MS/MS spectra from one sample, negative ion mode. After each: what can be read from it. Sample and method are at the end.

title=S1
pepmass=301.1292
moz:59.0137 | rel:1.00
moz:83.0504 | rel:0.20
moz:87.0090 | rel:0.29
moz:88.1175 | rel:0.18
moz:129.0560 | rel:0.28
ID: Best ion formula, uncertain: C14H21O7-. Confidence 0.85. The spectrum may be mixed. RT = 10.4 min CE 30.
Peak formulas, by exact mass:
- 59.0137: C2H3O2-
- 83.0504: C5H7O-
- 87.0090: C3H3O3-
- 129.0560: C6H9O3-

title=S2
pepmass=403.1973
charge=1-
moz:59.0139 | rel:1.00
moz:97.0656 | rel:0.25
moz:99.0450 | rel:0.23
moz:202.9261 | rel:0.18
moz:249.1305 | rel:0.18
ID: Ion formula C19H31O9-; adduct and structure open. A better scan would help confirm this. Confidence 0.98. The spectrum may be mixed. RT = 10.4 min CE 30.
Peak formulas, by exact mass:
- 59.0139: C2H3O2-
- 97.0656: C6H9O-
- 99.0450: C5H7O2-

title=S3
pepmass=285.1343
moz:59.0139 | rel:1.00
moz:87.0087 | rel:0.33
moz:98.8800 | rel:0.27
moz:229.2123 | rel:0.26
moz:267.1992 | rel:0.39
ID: Best ion formula, uncertain: C14H21O6-. Confidence 0.90. The spectrum may be mixed. RT = 10.5 min CE 30.
Peak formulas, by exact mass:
- 59.0139: C2H3O2-
- 87.0087: C3H3O3-

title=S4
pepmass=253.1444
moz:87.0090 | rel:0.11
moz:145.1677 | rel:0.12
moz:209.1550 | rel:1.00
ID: C14H21O4-; most likely C14H22O4 as [M-H]-. No structure assigned. Confidence 0.81. The spectrum may be mixed. RT = 10.5 min CE 30.
Peak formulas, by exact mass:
- 87.0090: C3H3O3-
- 209.1550: C13H21O2-
Ranked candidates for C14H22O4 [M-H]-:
- 26% C=C1C(=O)OC(CCCCCCCC)C1C(=O)O
- 4% 4-methyl-2-octyl-5-oxo-2H-furan-3-carboxylic acid, CCCCCCCCC1OC(=O)C(C)=C1C(=O)O
- 70% none of these

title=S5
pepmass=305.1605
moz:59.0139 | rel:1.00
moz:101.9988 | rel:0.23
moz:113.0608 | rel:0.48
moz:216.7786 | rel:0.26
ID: Ion formula C14H25O7-; adduct and structure open. A better scan would help confirm this. Confidence 0.95. The spectrum may be mixed. RT = 10.5 min CE 30.
Peak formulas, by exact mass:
- 59.0139: C2H3O2-
- 113.0608: C6H9O2-

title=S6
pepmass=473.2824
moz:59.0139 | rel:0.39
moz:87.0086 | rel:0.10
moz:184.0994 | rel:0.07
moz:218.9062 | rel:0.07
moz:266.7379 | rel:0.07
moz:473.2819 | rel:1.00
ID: No annotation. The spectrum may be mixed. RT = 10.5 min CE 30.

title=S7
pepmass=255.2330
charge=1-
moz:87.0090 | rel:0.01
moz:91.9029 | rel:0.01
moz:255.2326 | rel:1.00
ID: Best ion formula, uncertain: C16H31O2-. A better scan would help confirm this. RT = 10.5 min CE 30.

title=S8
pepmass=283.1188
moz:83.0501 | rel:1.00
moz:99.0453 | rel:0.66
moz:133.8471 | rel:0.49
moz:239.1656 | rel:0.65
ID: Best ion formula, uncertain: C14H19O6-. A better scan would help confirm this. Confidence 0.86. The spectrum may be mixed. RT = 10.5 min CE 30.
Peak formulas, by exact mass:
- 83.0501: C5H7O-
- 99.0453: C5H7O2-

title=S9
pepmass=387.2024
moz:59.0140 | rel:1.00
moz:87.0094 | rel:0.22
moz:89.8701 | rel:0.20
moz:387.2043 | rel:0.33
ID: Best ion formula, uncertain: C19H31O8-. Confidence 0.57. The spectrum may be mixed. RT = 10.5 min CE 30.
Peak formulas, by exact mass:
- 59.0140: C2H3O2-
- 87.0094: C3H3O3-
- 387.2043: C19H31O8- precursor

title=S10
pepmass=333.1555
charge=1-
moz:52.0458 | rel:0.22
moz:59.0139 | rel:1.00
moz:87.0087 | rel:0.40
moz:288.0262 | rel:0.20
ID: Best ion formula, uncertain: C15H25O8-. Confidence 0.90. RT = 10.5 min CE 30.
Peak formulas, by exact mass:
- 59.0139: C2H3O2-
- 87.0087: C3H3O3-

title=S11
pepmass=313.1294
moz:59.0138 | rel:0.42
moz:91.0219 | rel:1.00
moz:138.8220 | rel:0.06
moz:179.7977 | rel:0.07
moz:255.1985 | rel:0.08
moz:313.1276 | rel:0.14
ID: Best ion formula, uncertain: C15H21O7-. Another ion of the same compound would help confirm this. The spectrum may be mixed. RT = 10.5 min CE 30.

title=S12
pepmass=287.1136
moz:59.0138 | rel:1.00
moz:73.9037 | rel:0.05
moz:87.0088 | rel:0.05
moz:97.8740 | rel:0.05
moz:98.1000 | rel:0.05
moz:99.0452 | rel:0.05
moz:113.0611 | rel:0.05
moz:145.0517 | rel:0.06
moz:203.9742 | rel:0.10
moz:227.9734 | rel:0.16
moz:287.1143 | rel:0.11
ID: Best ion formula, uncertain: C13H19O7-. Confidence 0.56. The spectrum may be mixed. RT = 10.5 min CE 30.
Peak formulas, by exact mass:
- 59.0138: C2H3O2-
- 87.0088: C3H3O3-
- 99.0452: C5H7O2-
- 113.0611: C6H9O2-
- 287.1143: C13H19O7- precursor

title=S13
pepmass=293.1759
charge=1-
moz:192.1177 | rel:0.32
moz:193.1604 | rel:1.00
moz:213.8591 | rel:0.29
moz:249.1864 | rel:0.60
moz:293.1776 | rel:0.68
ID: C17H25O4-; most likely C17H26O4 as [M-H]-. No structure assigned. Confidence 0.73. RT = 10.5 min CE 30.
Peak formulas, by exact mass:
- 193.1604: C13H21O-
- 249.1864: C16H25O2-
- 293.1776: C17H25O4- precursor

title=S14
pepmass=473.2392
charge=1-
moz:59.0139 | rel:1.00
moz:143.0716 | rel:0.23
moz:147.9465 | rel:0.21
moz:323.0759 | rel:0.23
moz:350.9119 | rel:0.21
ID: Best ion formula, uncertain: C23H37O10-. A better scan would help confirm this. Confidence 0.71. The spectrum may be mixed. RT = 10.5 min CE 30.
Peak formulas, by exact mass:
- 59.0139: C2H3O2-
- 143.0716: C7H11O3-

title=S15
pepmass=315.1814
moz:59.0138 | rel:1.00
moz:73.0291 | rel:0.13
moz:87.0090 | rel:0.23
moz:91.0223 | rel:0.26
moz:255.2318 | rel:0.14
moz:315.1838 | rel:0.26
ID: Best ion formula, uncertain: C16H27O6-. Confidence 0.66. The spectrum may be mixed. RT = 10.5 min CE 30.
Peak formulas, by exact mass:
- 59.0138: C2H3O2-
- 73.0291: C3H5O2-
- 87.0090: C3H3O3-
- 315.1838: C16H27O6- precursor

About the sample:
Organism: Caenorhabditis elegans
Mass spectrometer: Thermo Orbitrap ID-X Tribrid
Method: negative mode lipidomics, C18
Time: day 1 adult
Genotype: wild type
Medium: NGM plates with OP50, 51 mM NaCl
Material: whole worms (day 1 adults)
Sample: sample source: C.Elegans tissue
Title: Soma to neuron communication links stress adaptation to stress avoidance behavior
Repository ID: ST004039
